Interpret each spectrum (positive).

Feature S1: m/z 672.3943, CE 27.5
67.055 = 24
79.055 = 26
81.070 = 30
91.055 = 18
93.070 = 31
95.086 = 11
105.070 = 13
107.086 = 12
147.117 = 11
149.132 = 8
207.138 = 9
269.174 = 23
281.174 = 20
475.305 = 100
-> Ion C34H58NO12+, likely [M+NH4]+ of C34H54O12; structure open.
Assigned peaks: 475.305 = C28H43O6+; 281.174 = C16H25O4+; 269.174 = C15H25O4+; 207.138 = C13H19O2+; 149.132 = C11H17+; 147.117 = C11H15+; 107.086 = C8H11+; 105.070 = C8H9+; 95.086 = C7H11+; 93.070 = C7H9+; 91.055 = C7H7+; 81.070 = C6H9+; 79.055 = C6H7+; 67.055 = C5H7+

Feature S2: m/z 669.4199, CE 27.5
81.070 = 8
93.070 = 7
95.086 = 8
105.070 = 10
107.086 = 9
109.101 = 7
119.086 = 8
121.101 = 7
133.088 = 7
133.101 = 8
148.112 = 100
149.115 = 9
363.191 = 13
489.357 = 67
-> Ion C36H61O11+, likely [M+H]+ of C36H60O11; structure open. Some main peaks are unassigned, so the spectrum may be mixed.

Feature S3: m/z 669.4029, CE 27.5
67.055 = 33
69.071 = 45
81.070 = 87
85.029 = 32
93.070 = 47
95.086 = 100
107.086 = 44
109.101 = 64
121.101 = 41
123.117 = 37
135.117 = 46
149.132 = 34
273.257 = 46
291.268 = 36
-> Ion C32H61O14+, likely [M+H]+ of C32H60O14; structure open.
Assigned peaks: 291.268 = C20H35O+; 273.257 = C20H33+; 149.132 = C11H17+; 135.117 = C10H15+; 123.117 = C9H15+; 121.101 = C9H13+; 109.101 = C8H13+; 107.086 = C8H11+; 95.086 = C7H11+; 93.070 = C7H9+; 85.029 = C4H5O2+; 81.070 = C6H9+; 69.071 = C5H9+; 67.055 = C5H7+

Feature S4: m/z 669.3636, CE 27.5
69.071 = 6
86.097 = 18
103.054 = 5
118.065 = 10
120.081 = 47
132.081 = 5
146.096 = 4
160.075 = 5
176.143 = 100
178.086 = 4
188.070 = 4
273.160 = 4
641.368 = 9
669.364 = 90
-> Ion formula probably C39H49N4O6+.
Assigned peaks: 669.364 = precursor; 188.070 = C11H10NO2+; 176.143 = C12H18N+; 160.075 = C10H10NO+; 132.081 = C9H10N+; 120.081 = C8H10N+; 118.065 = C8H8N+; 103.054 = C8H7+; 86.097 = C5H12N+; 69.071 = C5H9+

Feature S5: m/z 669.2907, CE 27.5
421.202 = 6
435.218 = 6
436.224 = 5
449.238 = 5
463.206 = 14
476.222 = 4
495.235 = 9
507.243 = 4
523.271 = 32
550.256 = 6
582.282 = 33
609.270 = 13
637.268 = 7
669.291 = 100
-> Ion C37H41N4O8+, likely [M+H]+ of C37H40N4O8; structure open. Likely class: Tetrapyrroles and derivatives.
Assigned peaks: 669.291 = precursor; 637.268 = C36H37N4O7+ (loss of CH4O); 609.270 = C35H37N4O6+ (loss of C2H4O2); 550.256 = C30H36N3O7+; 507.243 = C36H31N2O+; 495.235 = C27H33N3O6+•; 476.222 = C32H30NO3+; 463.206 = C35H27O+; 436.224 = C25H30N3O4+

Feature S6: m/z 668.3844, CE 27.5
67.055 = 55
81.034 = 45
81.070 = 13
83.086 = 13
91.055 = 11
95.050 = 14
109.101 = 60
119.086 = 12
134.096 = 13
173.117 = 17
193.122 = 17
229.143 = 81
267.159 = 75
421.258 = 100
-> Ion C31H58NO14+, likely [M+NH4]+ of C31H54O14; structure open.
Assigned peaks: 267.159 = C15H23O4+; 229.143 = C12H21O4+; 193.122 = C12H17O2+; 173.117 = C9H17O3+; 119.086 = C9H11+; 109.101 = C8H13+; 95.050 = C6H7O+; 91.055 = C7H7+; 83.086 = C6H11+; 81.070 = C6H9+; 81.034 = C5H5O+; 67.055 = C5H7+

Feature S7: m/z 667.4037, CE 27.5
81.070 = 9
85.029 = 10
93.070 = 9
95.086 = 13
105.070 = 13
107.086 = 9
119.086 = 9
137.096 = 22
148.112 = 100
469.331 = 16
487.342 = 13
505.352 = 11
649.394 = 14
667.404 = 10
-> Ion formula probably C36H59O11+.
Assigned peaks: 667.404 = precursor; 649.394 = C36H57O10+ (loss of H2O); 505.352 = C30H49O6+; 487.342 = C30H47O5+; 469.331 = C30H45O4+; 137.096 = C9H13O+; 119.086 = C9H11+; 107.086 = C8H11+; 105.070 = C8H9+; 95.086 = C7H11+; 93.070 = C7H9+; 85.029 = C4H5O2+; 81.070 = C6H9+

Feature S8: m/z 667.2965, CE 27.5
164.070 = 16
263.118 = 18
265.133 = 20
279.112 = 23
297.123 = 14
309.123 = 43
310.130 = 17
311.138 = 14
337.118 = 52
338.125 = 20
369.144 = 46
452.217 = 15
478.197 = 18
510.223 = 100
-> Ion C34H43N4O10+, likely [M+H]+ of C34H42N4O10; structure open.
Assigned peaks: 510.223 = C27H32N3O7+; 478.197 = C26H28N3O6+; 452.217 = C25H30N3O5+; 369.144 = C20H21N2O5+; 337.118 = C19H17N2O4+; 309.123 = C18H17N2O3+; 297.123 = C17H17N2O3+; 279.112 = C17H15N2O2+; 265.133 = C17H17N2O+; 263.118 = C17H15N2O+; 164.070 = C9H10NO2+

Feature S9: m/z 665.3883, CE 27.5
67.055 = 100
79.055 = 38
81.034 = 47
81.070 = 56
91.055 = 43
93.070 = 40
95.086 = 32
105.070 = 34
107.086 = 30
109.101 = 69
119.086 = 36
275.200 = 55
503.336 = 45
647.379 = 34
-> Ion formula probably C36H57O11+.
Assigned peaks: 647.379 = C36H55O10+ (loss of H2O); 503.336 = C30H47O6+; 275.200 = C18H27O2+; 119.086 = C9H11+; 109.101 = C8H13+; 107.086 = C8H11+; 105.070 = C8H9+; 95.086 = C7H11+; 93.070 = C7H9+; 91.055 = C7H7+; 81.070 = C6H9+; 81.034 = C5H5O+; 79.055 = C6H7+; 67.055 = C5H7+

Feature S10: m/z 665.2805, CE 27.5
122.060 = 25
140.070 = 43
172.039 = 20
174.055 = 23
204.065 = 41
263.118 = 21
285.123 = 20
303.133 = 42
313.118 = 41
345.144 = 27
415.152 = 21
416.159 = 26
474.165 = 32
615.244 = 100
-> Ion C34H41N4O10+, likely [M+H]+ of C34H40N4O10; structure open. Likely class: Tetrapyrroles and derivatives.
Assigned peaks: 474.165 = C26H24N3O6+; 416.159 = C21H24N2O7+•; 415.152 = C21H23N2O7+; 345.144 = C18H21N2O5+; 313.118 = C17H17N2O4+; 303.133 = C16H19N2O4+; 263.118 = C17H15N2O+; 204.065 = C11H10NO3+; 174.055 = C10H8NO2+; 172.039 = C10H6NO2+; 140.070 = C7H10NO2+; 122.060 = C7H8NO+

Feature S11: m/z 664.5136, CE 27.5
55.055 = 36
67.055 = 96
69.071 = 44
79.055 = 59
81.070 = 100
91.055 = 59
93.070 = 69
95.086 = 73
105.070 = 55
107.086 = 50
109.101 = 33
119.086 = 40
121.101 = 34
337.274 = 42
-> Ion formula probably C39H70NO7+.
Assigned peaks: 337.274 = C21H37O3+; 121.101 = C9H13+; 119.086 = C9H11+; 109.101 = C8H13+; 107.086 = C8H11+; 105.070 = C8H9+; 95.086 = C7H11+; 93.070 = C7H9+; 91.055 = C7H7+; 81.070 = C6H9+; 79.055 = C6H7+; 69.071 = C5H9+; 67.055 = C5H7+; 55.055 = C4H7+

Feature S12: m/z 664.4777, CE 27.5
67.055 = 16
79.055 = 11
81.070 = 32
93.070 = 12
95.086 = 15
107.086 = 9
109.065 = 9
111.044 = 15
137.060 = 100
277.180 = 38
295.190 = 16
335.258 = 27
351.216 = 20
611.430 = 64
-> Ion C38H66NO8+, likely [M+NH4]+ of C38H62O8; structure open.
Assigned peaks: 611.430 = C38H59O6+ (loss of 2 H2O + NH3); 351.216 = C20H31O5+; 335.258 = C21H35O3+; 295.190 = C17H27O4+; 277.180 = C17H25O3+; 137.060 = C8H9O2+; 111.044 = C6H7O2+; 109.065 = C7H9O+; 107.086 = C8H11+; 95.086 = C7H11+; 93.070 = C7H9+; 81.070 = C6H9+; 79.055 = C6H7+; 67.055 = C5H7+

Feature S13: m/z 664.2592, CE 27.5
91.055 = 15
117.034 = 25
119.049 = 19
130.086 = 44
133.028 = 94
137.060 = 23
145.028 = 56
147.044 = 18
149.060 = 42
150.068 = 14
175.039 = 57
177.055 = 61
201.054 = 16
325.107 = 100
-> Ion formula probably C32H42NO14+.
Assigned peaks: 325.107 = C19H17O5+; 201.054 = C12H9O3+; 177.055 = C10H9O3+; 175.039 = C10H7O3+; 150.068 = C9H10O2+•; 149.060 = C9H9O2+; 147.044 = C9H7O2+; 145.028 = C9H5O2+; 137.060 = C8H9O2+; 133.028 = C8H5O2+; 130.086 = C6H12NO2+; 119.049 = C8H7O+; 117.034 = C8H5O+; 91.055 = C7H7+

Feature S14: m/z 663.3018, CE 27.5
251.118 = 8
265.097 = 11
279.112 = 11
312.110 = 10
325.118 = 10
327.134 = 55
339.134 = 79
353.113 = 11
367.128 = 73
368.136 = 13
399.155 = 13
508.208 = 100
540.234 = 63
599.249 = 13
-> Ion C35H43N4O9+, likely [M+H]+ of C35H42N4O9; structure open.
Assigned peaks: 599.249 = C33H35N4O7+ (loss of C2H8O2); 540.234 = C28H34N3O8+; 508.208 = C27H30N3O7+; 399.155 = C21H23N2O6+; 368.136 = C20H20N2O5+•; 367.128 = C20H19N2O5+; 353.113 = C19H17N2O5+; 339.134 = C19H19N2O4+; 327.134 = C18H19N2O4+; 325.118 = C18H17N2O4+; 279.112 = C17H15N2O2+; 265.097 = C16H13N2O2+; 251.118 = C16H15N2O+

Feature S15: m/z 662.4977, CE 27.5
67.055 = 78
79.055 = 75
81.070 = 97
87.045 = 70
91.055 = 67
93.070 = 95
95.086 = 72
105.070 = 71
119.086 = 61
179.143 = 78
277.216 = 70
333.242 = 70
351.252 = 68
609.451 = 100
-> Ion formula probably C39H68NO7+.
Assigned peaks: 609.451 = C39H61O5+ (loss of 2 H2O + NH3); 351.252 = C21H35O4+; 333.242 = C21H33O3+; 277.216 = C18H29O2+; 179.143 = C12H19O+; 119.086 = C9H11+; 105.070 = C8H9+; 95.086 = C7H11+; 93.070 = C7H9+; 91.055 = C7H7+; 87.045 = C4H7O2+; 81.070 = C6H9+; 79.055 = C6H7+; 67.055 = C5H7+

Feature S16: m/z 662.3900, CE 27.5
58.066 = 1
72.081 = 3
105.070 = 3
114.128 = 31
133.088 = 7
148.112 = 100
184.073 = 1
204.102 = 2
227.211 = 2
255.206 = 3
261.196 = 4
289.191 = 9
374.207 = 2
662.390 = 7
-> [M+H]+ of C37H51N5O6; a weak lead is CCC(C)C1NC(=O)C2C(CCN2C(=O)C(CC(C)C)NC(=O)C(Cc2ccccc2)N(C)C)Oc2ccc(c(OC)c2)C=CNC1=O or something close to it. Likely class: Carboxylic acids and derivatives.
Assigned peaks: 662.390 = precursor; 289.191 = C17H25N2O2+; 261.196 = C16H25N2O+; 148.112 = C10H14N+; 114.128 = C7H16N+

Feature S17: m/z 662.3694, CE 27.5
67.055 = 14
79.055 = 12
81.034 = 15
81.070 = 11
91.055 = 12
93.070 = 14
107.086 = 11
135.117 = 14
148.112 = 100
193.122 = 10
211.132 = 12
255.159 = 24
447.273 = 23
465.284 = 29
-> Low-mass fragments fit 148.112 C10H14N+, 135.117 C10H15+, 107.086 C8H11+, 93.070 C7H9+, 91.055 C7H7+, 81.070 C6H9+, 81.034 C5H5O+, 79.055 C6H7+.

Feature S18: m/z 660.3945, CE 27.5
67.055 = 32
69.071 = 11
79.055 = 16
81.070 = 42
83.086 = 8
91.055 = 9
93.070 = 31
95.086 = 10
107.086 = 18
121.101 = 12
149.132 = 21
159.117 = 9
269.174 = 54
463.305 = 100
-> Ion C33H58NO12+, likely [M+NH4]+ of C33H54O12; structure open.
Assigned peaks: 463.305 = C27H43O6+; 269.174 = C15H25O4+; 159.117 = C12H15+; 149.132 = C11H17+; 121.101 = C9H13+; 107.086 = C8H11+; 95.086 = C7H11+; 93.070 = C7H9+; 91.055 = C7H7+; 83.086 = C6H11+; 81.070 = C6H9+; 79.055 = C6H7+; 69.071 = C5H9+; 67.055 = C5H7+

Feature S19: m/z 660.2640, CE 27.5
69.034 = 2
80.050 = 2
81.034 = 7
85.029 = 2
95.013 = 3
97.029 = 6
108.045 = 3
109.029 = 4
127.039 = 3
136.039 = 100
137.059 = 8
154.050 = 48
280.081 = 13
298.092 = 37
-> Tentative formulas, best first: C33H42NO13+ 0.59. If C33H42NO13+: main product ions: 298.092 C13H16NO7+, 280.081 C13H14NO6+, 154.050 C7H8NO3+, 137.059 C8H9O2+, 109.029 C6H5O2+, 97.029 C5H5O2+, 81.034 C5H5O+.

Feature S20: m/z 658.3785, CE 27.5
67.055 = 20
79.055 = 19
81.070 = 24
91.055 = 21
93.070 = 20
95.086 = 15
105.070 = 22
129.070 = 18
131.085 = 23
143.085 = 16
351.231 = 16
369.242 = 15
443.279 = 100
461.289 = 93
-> Ion formula probably C33H56NO12+.
Assigned peaks: 461.289 = C27H41O6+; 351.231 = C24H31O2+; 143.085 = C11H11+; 131.085 = C10H11+; 129.070 = C10H9+; 105.070 = C8H9+; 95.086 = C7H11+; 93.070 = C7H9+; 91.055 = C7H7+; 81.070 = C6H9+; 79.055 = C6H7+; 67.055 = C5H7+

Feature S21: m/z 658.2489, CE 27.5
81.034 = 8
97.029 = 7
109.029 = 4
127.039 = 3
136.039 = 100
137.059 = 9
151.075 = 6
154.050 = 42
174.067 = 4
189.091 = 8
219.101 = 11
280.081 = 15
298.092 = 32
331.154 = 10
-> Tentative formulas, best first: C33H40NO13+ 0.54. If C33H40NO13+: main product ions: 331.154 C19H23O5+, 298.092 C13H16NO7+, 280.081 C13H14NO6+, 219.101 C13H15O3+, 189.091 C12H13O2+, 154.050 C7H8NO3+, 151.075 C9H11O2+, 137.059 C8H9O2+, 97.029 C5H5O2+, 81.034 C5H5O+.

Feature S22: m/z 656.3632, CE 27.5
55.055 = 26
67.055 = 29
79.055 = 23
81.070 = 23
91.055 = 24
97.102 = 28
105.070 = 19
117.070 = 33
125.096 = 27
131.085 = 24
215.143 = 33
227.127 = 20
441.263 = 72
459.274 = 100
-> Ion C33H54NO12+, likely [M+NH4]+ of C33H50O12; structure open.
Assigned peaks: 459.274 = C27H39O6+; 227.127 = C12H19O4+; 215.143 = C15H19O+; 131.085 = C10H11+; 125.096 = C8H13O+; 117.070 = C9H9+; 105.070 = C8H9+; 97.102 = C7H13+; 91.055 = C7H7+; 81.070 = C6H9+; 79.055 = C6H7+; 67.055 = C5H7+; 55.055 = C4H7+

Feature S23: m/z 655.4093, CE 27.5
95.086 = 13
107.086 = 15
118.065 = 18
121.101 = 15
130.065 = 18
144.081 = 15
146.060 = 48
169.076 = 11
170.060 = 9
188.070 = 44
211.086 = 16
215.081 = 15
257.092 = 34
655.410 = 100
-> Tentative formulas, best first: C41H55N2O5+ 0.36. Low-mass fragments fit 146.060 C9H8NO+, 144.081 C10H10N+, 130.065 C9H8N+, 121.101 C9H13+, 118.065 C8H8N+, 107.086 C8H11+, 95.086 C7H11+. Often a marker: 130.065 (indole methylene); isomers are possible.

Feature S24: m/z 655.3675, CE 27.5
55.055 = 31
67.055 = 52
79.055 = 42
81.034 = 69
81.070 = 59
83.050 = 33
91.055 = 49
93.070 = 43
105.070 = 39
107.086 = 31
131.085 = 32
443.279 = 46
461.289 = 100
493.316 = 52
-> Ion formula probably C34H55O12+.
Assigned peaks: 493.316 = C28H45O7+; 461.289 = C27H41O6+; 443.279 = C27H39O5+; 131.085 = C10H11+; 107.086 = C8H11+; 105.070 = C8H9+; 93.070 = C7H9+; 91.055 = C7H7+; 83.050 = C5H7O+; 81.070 = C6H9+; 81.034 = C5H5O+; 79.055 = C6H7+; 67.055 = C5H7+; 55.055 = C4H7+

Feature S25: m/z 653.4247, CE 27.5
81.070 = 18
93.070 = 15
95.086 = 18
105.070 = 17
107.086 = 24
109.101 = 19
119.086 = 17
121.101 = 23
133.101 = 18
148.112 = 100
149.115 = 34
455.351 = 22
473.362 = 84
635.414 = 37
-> Ion C36H61O10+, likely [M+H]+ of C36H60O10; structure open. Likely class: Prenol lipids.
Assigned peaks: 635.414 = C36H59O9+ (loss of H2O); 473.362 = C30H49O4+; 455.351 = C30H47O3+; 133.101 = C10H13+; 121.101 = C9H13+; 119.086 = C9H11+; 109.101 = C8H13+; 107.086 = C8H11+; 105.070 = C8H9+; 95.086 = C7H11+; 93.070 = C7H9+; 81.070 = C6H9+

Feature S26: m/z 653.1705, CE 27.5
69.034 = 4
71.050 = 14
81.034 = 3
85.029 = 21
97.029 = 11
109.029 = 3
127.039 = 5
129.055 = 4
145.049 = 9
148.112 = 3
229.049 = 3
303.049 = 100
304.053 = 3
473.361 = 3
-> [M+H]+ of C29H32O17; a weak lead is CC(=O)OCC1OC(Oc2c(-c3ccc(O)c(O)c3)oc3cc(OC4OC(C)C(O)C(O)C4O)cc(O)c3c2=O)C(O)C(O)C1O or something close to it. Likely class: Flavonoids.
Assigned peaks: 303.049 = C15H11O7+; 145.049 = C6H9O4+; 129.055 = C6H9O3+; 127.039 = C6H7O3+; 97.029 = C5H5O2+; 85.029 = C4H5O2+; 71.050 = C4H7O+; 69.034 = C4H5O+

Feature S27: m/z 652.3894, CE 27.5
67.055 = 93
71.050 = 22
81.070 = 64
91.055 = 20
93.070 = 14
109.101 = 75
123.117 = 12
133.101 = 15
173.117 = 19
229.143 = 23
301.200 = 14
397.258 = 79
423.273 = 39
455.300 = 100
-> Low-mass fragments fit 173.117 C9H17O3+, 133.101 C10H13+, 123.117 C9H15+, 109.101 C8H13+, 93.070 C7H9+, 91.055 C7H7+, 81.070 C6H9+. Often a marker: 91.055 (benzyl or tropylium); isomers are possible.

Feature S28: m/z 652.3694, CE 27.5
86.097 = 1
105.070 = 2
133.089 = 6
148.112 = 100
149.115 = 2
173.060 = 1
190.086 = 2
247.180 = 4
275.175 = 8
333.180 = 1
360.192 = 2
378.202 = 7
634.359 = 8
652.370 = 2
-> Low-mass fragments fit 148.112 C10H14N+.

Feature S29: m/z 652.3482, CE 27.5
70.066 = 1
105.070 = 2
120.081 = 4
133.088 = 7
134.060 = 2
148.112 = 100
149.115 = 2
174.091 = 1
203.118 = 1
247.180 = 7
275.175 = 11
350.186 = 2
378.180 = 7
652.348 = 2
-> Ion C38H46N5O5+, likely [M+H]+ of C38H45N5O5; structure open.
Assigned peaks: 652.348 = precursor; 378.180 = C22H24N3O3+; 275.175 = C16H23N2O2+; 247.180 = C15H23N2O+; 148.112 = C10H14N+; 120.081 = C8H10N+

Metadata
Source given for the study: Ziziphus jujuba
Mass spectrometer: Q Exactive
Data set: Reference metabolome of Ziziphus jujuba, several tissues, redundant spectra removed
